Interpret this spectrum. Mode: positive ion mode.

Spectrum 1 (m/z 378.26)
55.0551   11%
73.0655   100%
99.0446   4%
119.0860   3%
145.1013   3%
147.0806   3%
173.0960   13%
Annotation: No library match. No confident formula. Small ions: 73.0655 C4H9O+. Retention 3.3 min.

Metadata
Sample origin: Penicillium sp.
Acquired on: Q-Exactive Plus
Preparation in this study: Q-Exactive Plus, data-dependent MS2, positive mode.
Study design: Penicillium sp. was grown on potato dextrose broth that had been depleted by solid-phase extraction, over successive generations. The design probes how depleted medium affects metabolite production.
Run details: method: Q-Exactive Plus, ddMS2, positive mode; medium: potato dextrose broth, SPE-depleted
Dataset: Penicillium sp SPE DepletedMedia
Tags: Penicillium
